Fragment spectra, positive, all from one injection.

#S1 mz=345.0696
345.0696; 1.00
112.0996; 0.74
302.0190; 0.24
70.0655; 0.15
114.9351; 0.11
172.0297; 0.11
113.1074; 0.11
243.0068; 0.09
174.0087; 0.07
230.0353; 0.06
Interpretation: C11H18KN2O8+; most likely C11H18N2O8 as [M+K]+. No structure assigned. Class: Carboxylic acids and derivatives. Another ion of the same compound would help confirm this. Elutes at 22 s.
Annotated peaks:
m/z 345.0696 C11H18KN2O8+ (precursor)
m/z 113.1074 C6H13N2+
m/z 70.0655 C4H8N+

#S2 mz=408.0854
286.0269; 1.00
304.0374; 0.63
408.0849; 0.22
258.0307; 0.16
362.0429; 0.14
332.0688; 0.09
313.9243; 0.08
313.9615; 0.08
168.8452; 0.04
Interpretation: Tentatively CCOC(=O)c1c(COCC(=O)O)nc(C)c(C(=O)O)c1-c1ccccc1Cl (C19H18ClNO7, [M+H]+). Elutes at 185 s.
Annotated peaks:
m/z 408.0849 C19H19ClNO7+ (precursor)
m/z 362.0429 C17H13ClNO6+ loss of C2H6O
m/z 332.0688 C17H15ClNO4+ loss of C2H4O3
m/z 304.0374 C15H11ClNO4+
m/z 286.0269 C15H9ClNO3+
Structure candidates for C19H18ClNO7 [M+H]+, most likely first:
CCOC(=O)c1c(COCC(=O)O)nc(C)c(C(=O)O)c1-c1ccccc1Cl, p=0.69
CCOC(=O)c1c(C)nc(CO)c(C(=O)OCC(=O)O)c1-c1ccccc1Cl (in silico), p=0.03
none of these, p=0.28

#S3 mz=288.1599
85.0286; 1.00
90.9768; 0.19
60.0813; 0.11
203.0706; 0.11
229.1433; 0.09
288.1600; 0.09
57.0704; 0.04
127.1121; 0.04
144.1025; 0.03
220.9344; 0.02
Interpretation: Likely Feruperin, COc1cc(C=CC=CC(=O)N2CCCCC2)ccc1O or a close isomer (C17H21NO3, [M+H]+). A better scan would help confirm this. Elutes at 196 s.
Annotated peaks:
m/z 288.1600 C17H22NO3+ (precursor)
m/z 203.0706 C12H11O3+ loss of C5H11N
m/z 85.0286 C4H5O2+
m/z 60.0813 C3H10N+
Structure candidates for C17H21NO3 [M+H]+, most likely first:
Feruperin, COc1cc(C=CC=CC(=O)N2CCCCC2)ccc1O, p=0.43
COc1ccc(C=CC=CC(=O)N2CCCCC2)cc1O (in silico), p=0.03
none of these, p=0.54

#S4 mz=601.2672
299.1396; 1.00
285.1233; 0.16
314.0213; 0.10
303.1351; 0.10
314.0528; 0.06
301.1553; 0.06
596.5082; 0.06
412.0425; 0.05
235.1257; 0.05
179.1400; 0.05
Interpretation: C33H37N4O7+; most likely C33H36N4O7 as [M+H]+. No structure assigned. Class: Tetrapyrroles and derivatives. Elutes at 243 s.
Annotated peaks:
m/z 303.1351 C16H19N2O4+
m/z 301.1553 C17H21N2O3+
m/z 299.1396 C17H19N2O3+
m/z 285.1233 C16H17N2O3+
m/z 179.1400 C7H19N2O3+

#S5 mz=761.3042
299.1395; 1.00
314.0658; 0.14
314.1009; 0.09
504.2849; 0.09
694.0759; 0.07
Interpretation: Tentatively C=CC1=C(C)C(=Cc2[nH]c(Cc3[nH]c(C=C4NC(=O)C(C)=C4C=C)c(C)c3CCC(=O)O)c(CCC(=O)OC3C(O)C(O)OC(C(=O)O)C3O)c2C)NC1=O or a related isomer (C39H44N4O12, [M+H]+). Class: Tetrapyrroles and derivatives. Elutes at 260 s.
Annotated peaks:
m/z 504.2849 C30H38N3O4+
m/z 314.0658 C16H12NO6+
m/z 299.1395 C17H19N2O3+
Structure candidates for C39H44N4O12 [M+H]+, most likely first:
Bilirubin glucuronide, C=CC1=C(C)C(=Cc2[nH]c(Cc3[nH]c(C=C4NC(=O)C(C)=C4C=C)c(C)c3CCC(=O)O)c(CCC(=O)OC3OC(C(=O)O)C(O)C(O)C3O)c2C)NC1=O, p=0.30
mono(glucosyluronic acid)bilirubin, C=CC1=C(C)C(=Cc2[nH]c(Cc3[nH]c(C=C4NC(=O)C(C)=C4C=C)c(C)c3CCC(=O)OC3OC(C(=O)O)C(O)C(O)C3O)c(CCC(=O)O)c2C)NC1=O, p=0.15
C=CC1=C(C)C(=Cc2[nH]c(Cc3[nH]c(C=C4NC(=O)C(C)=C4C=C)c(C)c3CCC(=O)O)c(CCC(=O)OC3C(O)OC(C(=O)O)C(O)C3O)c2C)NC1=O, p=0.09
C=CC1=C(C)C(=Cc2[nH]c(Cc3[nH]c(C=C4NC(=O)C(C)=C4C=C)c(C)c3CCC(=O)OC3C(O)C(O)OC(C(=O)O)C3O)c(CCC(=O)O)c2C)NC1=O, p=0.04
C=CC1=C(C)C(=Cc2[nH]c(Cc3[nH]c(C=C4NC(=O)C(C)=C4C=C)c(C)c3CCC(=O)O)c(CCC(=O)OC3C(O)C(O)OC(C(=O)O)C3O)c2C)NC1=O, p=0.04
none of these, p=0.38

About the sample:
Organism or sample type: Homo sapiens
Instrument: Q Exactive
Run details: material: plasma; clinical group: osteoarthritis
Data set: 05122022 Osteoarthritis plasma
MassIVE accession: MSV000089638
